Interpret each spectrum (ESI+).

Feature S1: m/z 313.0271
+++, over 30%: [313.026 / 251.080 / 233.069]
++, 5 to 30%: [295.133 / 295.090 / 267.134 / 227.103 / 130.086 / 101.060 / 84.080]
Mass differences fit SO3 to 233.069. By mass alone: 101.060 C5H9O2+, 84.080 C5H10N+. Commonly read as 84.080 (lysine or pipecolate immonium), though other structures fit. It comes off at 68 s.

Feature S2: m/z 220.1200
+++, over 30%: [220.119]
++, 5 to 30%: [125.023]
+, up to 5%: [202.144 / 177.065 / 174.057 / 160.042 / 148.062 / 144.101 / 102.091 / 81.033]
By mass alone: 148.062 C6H6N5+, 102.091 C5H12NO+. It comes off at 52 s.

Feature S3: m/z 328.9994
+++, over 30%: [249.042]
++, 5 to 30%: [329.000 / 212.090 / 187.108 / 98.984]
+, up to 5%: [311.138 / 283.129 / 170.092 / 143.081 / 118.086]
Mass differences fit SO3 to 249.042. Candidate ion formulas, none certain: C12H10ClN2O5S+ 0.17. It comes off at 68 s.

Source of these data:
Source given for the study: environmental samples
Acquired on: LTQ Orbitrap Elite
Run details: extract: PPL solid-phase extraction; method: LC-MS/MS positive mode, LTQ Orbitrap Elite; material: seawater or river water; site: Tijuana River; latitude and longitude as deposited: 32.55 N, 117.08 W; setting: river water (Tijuana River)
Title: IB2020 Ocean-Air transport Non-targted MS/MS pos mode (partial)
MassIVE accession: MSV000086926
